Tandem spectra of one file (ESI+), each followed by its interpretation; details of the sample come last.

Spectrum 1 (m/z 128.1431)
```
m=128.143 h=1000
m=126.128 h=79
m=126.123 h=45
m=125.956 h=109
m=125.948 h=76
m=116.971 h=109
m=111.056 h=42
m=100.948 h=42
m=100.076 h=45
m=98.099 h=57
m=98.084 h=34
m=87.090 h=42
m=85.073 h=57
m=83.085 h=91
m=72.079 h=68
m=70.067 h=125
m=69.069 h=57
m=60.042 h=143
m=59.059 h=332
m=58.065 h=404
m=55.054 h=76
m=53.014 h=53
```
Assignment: Composition C8H18N+; not identified further. This scan alone may not settle the call. Eluted at 15.5 min.

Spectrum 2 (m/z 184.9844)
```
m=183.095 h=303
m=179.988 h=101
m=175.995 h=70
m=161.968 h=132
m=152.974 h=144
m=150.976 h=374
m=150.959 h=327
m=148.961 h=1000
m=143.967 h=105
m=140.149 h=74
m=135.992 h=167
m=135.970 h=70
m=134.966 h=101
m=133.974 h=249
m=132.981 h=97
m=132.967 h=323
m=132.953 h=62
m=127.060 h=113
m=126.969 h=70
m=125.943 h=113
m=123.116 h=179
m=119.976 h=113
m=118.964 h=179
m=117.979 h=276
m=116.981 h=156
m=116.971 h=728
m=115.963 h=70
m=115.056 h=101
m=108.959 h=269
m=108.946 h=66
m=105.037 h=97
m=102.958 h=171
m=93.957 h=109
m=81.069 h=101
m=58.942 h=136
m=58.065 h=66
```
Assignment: Likely inorganic or metal-containing ion. This scan alone may not settle the call. Estimated probability 0.67. Eluted at 15.5 min.

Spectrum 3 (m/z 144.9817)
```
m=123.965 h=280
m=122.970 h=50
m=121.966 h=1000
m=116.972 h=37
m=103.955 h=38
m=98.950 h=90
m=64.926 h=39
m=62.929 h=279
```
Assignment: Likely inorganic or metal-containing ion. Estimated probability 0.80. Eluted at 15.6 min.

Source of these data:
Species: Dictyotales
MS platform: UHPLC-ESI-MS qTof
Preparation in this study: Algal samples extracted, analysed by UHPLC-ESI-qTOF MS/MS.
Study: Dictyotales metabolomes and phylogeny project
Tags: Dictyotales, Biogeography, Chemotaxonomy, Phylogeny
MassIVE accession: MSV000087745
